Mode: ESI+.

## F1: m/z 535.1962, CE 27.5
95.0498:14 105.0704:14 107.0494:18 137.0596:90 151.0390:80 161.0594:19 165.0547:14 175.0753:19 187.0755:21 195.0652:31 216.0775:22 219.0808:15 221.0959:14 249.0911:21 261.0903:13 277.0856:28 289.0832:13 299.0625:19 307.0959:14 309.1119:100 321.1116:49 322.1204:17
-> Tentative composition C30H31O9+.
Fragment ions: 322.1204: C20H18O4+•; 321.1116: C20H17O4+; 309.1119: C19H17O4+; 307.0959: C19H15O4+; 277.0856: C18H13O3+; 261.0903: C18H13O2+; 249.0911: C17H13O2+; 221.0959: C16H13O+; 219.0808: C16H11O+; 216.0775: C13H12O3+•; 195.0652: C10H11O4+; 187.0755: C12H11O2+; 175.0753: C11H11O2+; 165.0547: C9H9O3+; 161.0594: C10H9O2+; 151.0390: C8H7O3+; 137.0596: C8H9O2+; 107.0494: C7H7O+; 105.0704: C8H9+; 95.0498: C6H7O+

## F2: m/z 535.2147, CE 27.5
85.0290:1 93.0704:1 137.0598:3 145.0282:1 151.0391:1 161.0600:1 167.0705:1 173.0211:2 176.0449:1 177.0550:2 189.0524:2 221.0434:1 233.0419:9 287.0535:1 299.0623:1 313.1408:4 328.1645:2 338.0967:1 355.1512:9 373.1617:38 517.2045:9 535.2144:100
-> Ion C25H36NaO11+, likely [M+Na]+ of C25H36O11; structure open.
Fragment ions: 535.2144: precursor; 517.2045: C25H34NaO10+ (H2O lost); 373.1617: C19H26NaO6+ (C6H10O5 lost); 355.1512: C19H24NaO5+ (C6H12O6 lost); 313.1408: C17H22NaO4+; 233.0419: C10H10NaO5+; 189.0524: C9H10NaO3+; 177.0550: C10H9O3+; 173.0211: C8H6NaO3+; 137.0598: C8H9O2+

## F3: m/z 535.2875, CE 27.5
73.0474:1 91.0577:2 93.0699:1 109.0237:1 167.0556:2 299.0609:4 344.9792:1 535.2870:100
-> Likely siloxane background ion.

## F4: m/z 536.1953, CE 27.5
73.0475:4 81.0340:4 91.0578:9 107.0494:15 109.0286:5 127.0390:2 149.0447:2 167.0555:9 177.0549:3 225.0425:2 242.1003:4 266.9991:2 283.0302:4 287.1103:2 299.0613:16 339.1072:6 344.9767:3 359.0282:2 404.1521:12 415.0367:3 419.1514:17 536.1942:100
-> Tentative composition C20H35NNaO14+.
Fragment ions: 536.1942: precursor; 419.1514: C16H28NaO11+ (C4H7NO3 lost); 404.1521: C15H27NNaO10+ (C5H8O4 lost); 299.0613: C9H15O11+; 287.1103: C11H20NaO7+; 283.0302: C8H11O11+; 266.9991: C7H7O11+; 242.1003: C9H17NNaO5+; 225.0425: C13H7NO3+•; 177.0549: C10H9O3+; 167.0555: C5H11O6+; 149.0447: C5H9O5+; 127.0390: C6H7O3+; 109.0286: C6H5O2+; 107.0494: C7H7O+; 81.0340: C5H5O+

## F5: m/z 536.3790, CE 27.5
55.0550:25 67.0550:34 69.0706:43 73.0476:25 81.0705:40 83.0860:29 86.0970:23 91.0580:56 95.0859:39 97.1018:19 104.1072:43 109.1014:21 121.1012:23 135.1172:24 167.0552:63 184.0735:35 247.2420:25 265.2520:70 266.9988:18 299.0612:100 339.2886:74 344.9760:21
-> Fragments with one fitting formula: 135.1172 C10H15+, 121.1012 C9H13+, 109.1014 C8H13+, 104.1072 C5H14NO+, 97.1018 C7H13+, 95.0859 C7H11+, 86.0970 C5H12N+, 83.0860 C6H11+, 81.0705 C6H9+, 69.0706 C5H9+, 67.0550 C5H7+, 55.0550 C4H7+. Possible markers: 104.1072 (choline).

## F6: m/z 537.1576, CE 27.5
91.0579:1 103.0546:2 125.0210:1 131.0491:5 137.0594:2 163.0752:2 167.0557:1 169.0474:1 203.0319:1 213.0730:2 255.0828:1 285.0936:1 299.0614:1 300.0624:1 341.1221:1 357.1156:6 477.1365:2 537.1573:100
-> Tentative composition C23H30NaO13+.
Fragment ions: 537.1573: precursor; 477.1365: C21H26NaO11+ (C2H4O2 lost); 357.1156: C14H22NaO9+ (C9H8O4 lost); 299.0614: C9H15O11+; 285.0936: C11H18NaO7+; 213.0730: C8H14NaO5+; 203.0319: C9H8NaO4+; 169.0474: C6H10NaO4+; 167.0557: C5H11O6+; 163.0752: C10H11O2+; 137.0594: C8H9O2+; 131.0491: C9H7O+; 125.0210: C4H6NaO3+; 103.0546: C8H7+

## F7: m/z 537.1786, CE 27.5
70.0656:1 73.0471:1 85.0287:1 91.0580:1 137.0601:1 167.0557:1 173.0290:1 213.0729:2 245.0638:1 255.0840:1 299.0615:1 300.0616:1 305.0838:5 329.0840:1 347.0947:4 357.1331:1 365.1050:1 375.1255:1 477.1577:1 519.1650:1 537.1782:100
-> Neutral losses: C2H4O2 to 477.1577, C6H10O5 to 375.1255, C12H20O10 to 213.0729. Fragments with one fitting formula: 85.0287 C4H5O2+, 70.0656 C4H8N+.

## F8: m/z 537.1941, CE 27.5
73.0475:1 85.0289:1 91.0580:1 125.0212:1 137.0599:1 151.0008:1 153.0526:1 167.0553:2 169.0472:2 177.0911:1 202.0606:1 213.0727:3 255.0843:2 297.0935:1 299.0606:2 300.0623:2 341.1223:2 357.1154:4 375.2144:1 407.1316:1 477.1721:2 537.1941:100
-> Tentative composition C24H34NaO12+.
Fragment ions: 537.1941: precursor; 477.1721: C22H30NaO10+ (C2H4O2 lost); 407.1316: C18H24NaO9+ (C6H10O3 lost); 375.2144: C20H32NaO5+ (C4H2O7 lost); 357.1154: C14H22NaO9+ (C10H12O3 lost); 299.0606: C9H15O11+; 297.0935: C12H18NaO7+; 255.0843: C10H16NaO6+; 213.0727: C8H14NaO5+; 202.0606: C10H11NaO3+•; 177.0911: C11H13O2+; 169.0472: C6H10NaO4+; 167.0553: C5H11O6+; 153.0526: C6H10NaO3+; 151.0008: C5H4NaO4+; 137.0599: C8H9O2+; 125.0212: C4H6NaO3+; 85.0289: C4H5O2+

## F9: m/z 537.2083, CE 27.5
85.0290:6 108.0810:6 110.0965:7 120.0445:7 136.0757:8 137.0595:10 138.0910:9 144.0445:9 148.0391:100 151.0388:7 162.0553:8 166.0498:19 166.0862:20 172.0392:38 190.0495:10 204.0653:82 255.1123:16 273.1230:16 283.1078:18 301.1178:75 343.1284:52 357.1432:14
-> Fragments with one fitting formula: 136.0757 C8H10NO+, 110.0965 C7H12N+, 108.0810 C7H10N+, 85.0290 C4H5O2+. Ranked ion formulas (unconfirmed): C25H33N2O11+ (score 0.34, explains 100%).

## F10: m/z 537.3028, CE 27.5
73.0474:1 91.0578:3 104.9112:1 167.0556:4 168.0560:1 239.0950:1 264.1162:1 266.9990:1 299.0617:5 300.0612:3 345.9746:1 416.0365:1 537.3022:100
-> Likely siloxane background ion.

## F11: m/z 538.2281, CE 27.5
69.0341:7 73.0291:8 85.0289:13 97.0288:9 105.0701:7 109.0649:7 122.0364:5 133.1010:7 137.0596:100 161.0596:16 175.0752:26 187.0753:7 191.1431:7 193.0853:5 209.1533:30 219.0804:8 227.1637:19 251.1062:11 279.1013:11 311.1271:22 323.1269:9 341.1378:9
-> Likely Dehydrodiconiferyl alcohol 4-O-beta-D-glucopyranoside, COc1cc(C2Oc3c(OC)cc(C=CCO)cc3C2CO)ccc1OC1OC(CO)C(O)C(O)C1O or a close isomer (C26H32O11, [M+NH4]+). Class: 2-arylbenzofuran flavonoids.
Ranked candidates for C26H32O11 [M+NH4]+: Dehydrodiconiferyl alcohol 4-O-beta-D-glucopyranoside, COc1cc(C2Oc3c(OC)cc(C=CCO)cc3C2CO)ccc1OC1OC(CO)C(O)C(O)C1O 0.79; none of these 0.21
Fragment ions: 341.1378: C20H21O5+ (C6H15NO6 lost); 311.1271: C19H19O4+; 279.1013: C18H15O3+; 251.1062: C17H15O2+; 227.1637: C13H23O3+; 219.0804: C16H11O+; 209.1533: C13H21O2+; 193.0853: C11H13O3+; 191.1431: C13H19O+; 187.0753: C12H11O2+; 175.0752: C11H11O2+; 161.0596: C10H9O2+; 137.0596: C8H9O2+; 133.1010: C10H13+; 109.0649: C7H9O+; 105.0701: C8H9+; 97.0288: C5H5O2+; 85.0289: C4H5O2+; 73.0291: C3H5O2+; 69.0341: C4H5O+

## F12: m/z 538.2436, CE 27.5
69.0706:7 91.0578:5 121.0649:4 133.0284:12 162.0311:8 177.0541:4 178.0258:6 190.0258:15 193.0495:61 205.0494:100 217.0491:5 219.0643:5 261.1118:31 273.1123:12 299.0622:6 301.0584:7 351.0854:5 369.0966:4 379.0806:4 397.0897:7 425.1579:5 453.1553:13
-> Tentative composition C30H36NO8+.
Fragment ions: 453.1553: C25H25O8+ (C5H11N lost); 379.0806: C21H15O7+ (C9H21NO lost); 369.0966: C20H17O7+ (C10H19NO lost); 351.0854: C20H15O6+ (C10H21NO2 lost); 273.1123: C16H17O4+; 261.1118: C15H17O4+; 217.0491: C12H9O4+; 205.0494: C11H9O4+; 193.0495: C10H9O4+; 190.0258: C10H6O4+•; 177.0541: C10H9O3+; 133.0284: C8H5O2+; 69.0706: C5H9+

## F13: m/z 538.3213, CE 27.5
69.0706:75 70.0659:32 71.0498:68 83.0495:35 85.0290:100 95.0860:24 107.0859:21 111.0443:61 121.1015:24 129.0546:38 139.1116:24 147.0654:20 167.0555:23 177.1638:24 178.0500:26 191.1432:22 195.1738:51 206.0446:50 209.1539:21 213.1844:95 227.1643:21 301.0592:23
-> Tentative composition C25H48NO11+.
Fragment ions: 227.1643: C13H23O3+; 213.1844: C13H25O2+; 209.1539: C13H21O2+; 206.0446: C10H8NO4+; 195.1738: C13H23O+; 191.1432: C13H19O+; 178.0500: C9H8NO3+; 177.1638: C13H21+; 167.0555: C5H11O6+; 147.0654: C6H11O4+; 139.1116: C9H15O+; 129.0546: C6H9O3+; 121.1015: C9H13+; 111.0443: C6H7O2+; 107.0859: C8H11+; 95.0860: C7H11+; 85.0290: C4H5O2+; 83.0495: C5H7O+; 71.0498: C4H7O+; 69.0706: C5H9+

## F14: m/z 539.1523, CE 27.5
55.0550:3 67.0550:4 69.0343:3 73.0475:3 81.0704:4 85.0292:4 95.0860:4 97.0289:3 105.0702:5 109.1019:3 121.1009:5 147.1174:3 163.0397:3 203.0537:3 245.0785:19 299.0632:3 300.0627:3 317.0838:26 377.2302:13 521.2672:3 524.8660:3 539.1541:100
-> Tentative composition C26H28NaO11+.
Fragment ions: 539.1541: precursor; 317.0838: C11H18NaO9+; 300.0627: C16H12O6+•; 245.0785: C12H14NaO4+; 203.0537: C6H12NaO6+; 163.0397: C9H7O3+; 147.1174: C11H15+; 121.1009: C9H13+; 109.1019: C8H13+; 105.0702: C8H9+; 97.0289: C5H5O2+; 95.0860: C7H11+; 85.0292: C4H5O2+; 81.0704: C6H9+; 69.0343: C4H5O+; 67.0550: C5H7+; 55.0550: C4H7+

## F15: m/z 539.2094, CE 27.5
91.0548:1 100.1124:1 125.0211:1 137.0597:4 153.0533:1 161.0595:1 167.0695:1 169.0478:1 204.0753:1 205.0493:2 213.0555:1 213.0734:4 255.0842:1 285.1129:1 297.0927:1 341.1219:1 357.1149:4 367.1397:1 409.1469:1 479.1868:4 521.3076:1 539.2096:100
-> Tentative composition C24H36NaO12+.
Fragment ions: 539.2096: precursor; 409.1469: C18H26NaO9+ (C6H10O3 lost); 367.1397: C18H23O8+ (C6H13NaO4 lost); 357.1149: C14H22NaO9+ (C10H14O3 lost); 285.1129: C17H17O4+; 255.0842: C10H16NaO6+; 213.0734: C8H14NaO5+; 213.0555: C13H9O3+; 205.0493: C11H9O4+; 204.0753: C10H13NaO3+•; 169.0478: C6H10NaO4+; 167.0695: C9H11O3+; 161.0595: C10H9O2+; 153.0533: C6H10NaO3+; 137.0597: C8H9O2+; 125.0211: C4H6NaO3+; 91.0548: C7H7+

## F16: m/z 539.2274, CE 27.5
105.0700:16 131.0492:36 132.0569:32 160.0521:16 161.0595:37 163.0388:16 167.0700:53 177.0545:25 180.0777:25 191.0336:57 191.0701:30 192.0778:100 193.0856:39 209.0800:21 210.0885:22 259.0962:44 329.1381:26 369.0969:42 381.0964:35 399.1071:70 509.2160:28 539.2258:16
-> Tentative composition C30H35O9+.
Fragment ions: 539.2258: precursor; 509.2160: C29H33O8+ (CH2O lost); 399.1071: C21H19O8+ (C9H16O lost); 381.0964: C21H17O7+ (C9H18O2 lost); 369.0969: C20H17O7+ (C10H18O2 lost); 329.1381: C19H21O5+; 259.0962: C15H15O4+; 210.0885: C11H14O4+•; 193.0856: C11H13O3+; 192.0778: C11H12O3+•; 191.0701: C11H11O3+; 191.0336: C10H7O4+; 180.0777: C10H12O3+•; 177.0545: C10H9O3+; 167.0700: C9H11O3+; 163.0388: C9H7O3+; 161.0595: C10H9O2+; 160.0521: C10H8O2+•; 132.0569: C9H8O+•; 131.0492: C9H7O+; 105.0700: C8H9+

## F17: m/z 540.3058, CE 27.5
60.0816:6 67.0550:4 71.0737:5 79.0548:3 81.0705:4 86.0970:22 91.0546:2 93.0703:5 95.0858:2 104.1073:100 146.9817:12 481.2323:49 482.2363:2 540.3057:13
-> Tentatively the lipid LPC 18:3 (C26H48NO7P, [M+Na]+).
Fragment ions: 540.3057: precursor; 481.2323: C23H39NaO7P+ (C3H9N lost); 146.9817: C2H5NaO4P+; 104.1073: C5H14NO+; 93.0703: C7H9+; 86.0970: C5H12N+; 60.0816: C3H10N+

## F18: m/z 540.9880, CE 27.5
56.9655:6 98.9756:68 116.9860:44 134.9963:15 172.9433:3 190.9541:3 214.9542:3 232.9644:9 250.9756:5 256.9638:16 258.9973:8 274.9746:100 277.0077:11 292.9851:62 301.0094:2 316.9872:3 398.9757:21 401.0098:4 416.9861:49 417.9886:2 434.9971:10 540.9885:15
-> Likely inorganic or metal-containing ion.

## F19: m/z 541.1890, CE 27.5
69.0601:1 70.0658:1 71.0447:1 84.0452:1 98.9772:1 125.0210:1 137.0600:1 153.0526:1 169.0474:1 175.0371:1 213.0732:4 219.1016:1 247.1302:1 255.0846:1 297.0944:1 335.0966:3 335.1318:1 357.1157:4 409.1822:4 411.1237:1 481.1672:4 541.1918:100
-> Neutral losses: C2H4O2 to 481.1672. Fragments with one fitting formula: 84.0452 C4H6NO+, 70.0658 C4H8N+. Possible markers: 84.0452 (glutamate or glutamine fragment), 70.0658 (proline immonium).

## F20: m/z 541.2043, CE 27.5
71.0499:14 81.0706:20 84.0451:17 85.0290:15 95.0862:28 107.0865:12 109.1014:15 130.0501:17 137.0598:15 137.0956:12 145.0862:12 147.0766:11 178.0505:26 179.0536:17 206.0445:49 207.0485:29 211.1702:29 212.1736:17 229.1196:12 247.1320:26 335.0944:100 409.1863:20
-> Fragments with one fitting formula: 147.0766 C5H11N2O3+, 145.0862 C7H13O3+, 130.0501 C5H8NO3+, 109.1014 C8H13+, 95.0862 C7H11+, 85.0290 C4H5O2+, 84.0451 C4H6NO+, 81.0706 C6H9+, 71.0499 C4H7O+. Possible markers: 84.0451 (glutamate or glutamine fragment).

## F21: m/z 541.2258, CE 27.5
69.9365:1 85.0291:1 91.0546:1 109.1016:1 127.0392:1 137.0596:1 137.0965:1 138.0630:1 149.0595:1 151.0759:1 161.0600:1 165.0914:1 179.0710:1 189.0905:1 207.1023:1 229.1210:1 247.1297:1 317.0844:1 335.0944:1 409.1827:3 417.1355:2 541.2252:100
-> Tentative composition C24H38NaO12+.
Fragment ions: 541.2252: precursor; 417.1355: C16H26NaO11+ (C8H12O lost); 409.1827: C19H30NaO8+ (C5H8O4 lost); 335.0944: C11H20NaO10+; 317.0844: C11H18NaO9+; 247.1297: C13H20NaO3+; 229.1210: C13H18NaO2+; 207.1023: C12H15O3+; 189.0905: C12H13O2+; 179.0710: C10H11O3+; 165.0914: C10H13O2+; 161.0600: C10H9O2+; 151.0759: C9H11O2+; 149.0595: C9H9O2+; 137.0965: C9H13O+; 137.0596: C8H9O2+; 127.0392: C6H7O3+; 109.1016: C8H13+; 91.0546: C7H7+; 85.0291: C4H5O2+

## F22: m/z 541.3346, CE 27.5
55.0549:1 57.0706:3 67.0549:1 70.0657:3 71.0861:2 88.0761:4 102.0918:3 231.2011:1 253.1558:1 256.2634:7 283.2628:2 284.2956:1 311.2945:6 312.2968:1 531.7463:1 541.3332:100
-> Fragments with one fitting formula: 102.0918 C5H12NO+, 88.0761 C4H10NO+, 71.0861 C5H11+, 70.0657 C4H8N+, 67.0549 C5H7+, 57.0706 C4H9+, 55.0549 C4H7+. Possible markers: 70.0657 (proline immonium). Ranked ion formulas (unconfirmed): C24H49N2O11+ (score 0.10, explains 86%).

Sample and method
Source given for the study: Clematis chinensis
MS platform: Q Exactive
Project: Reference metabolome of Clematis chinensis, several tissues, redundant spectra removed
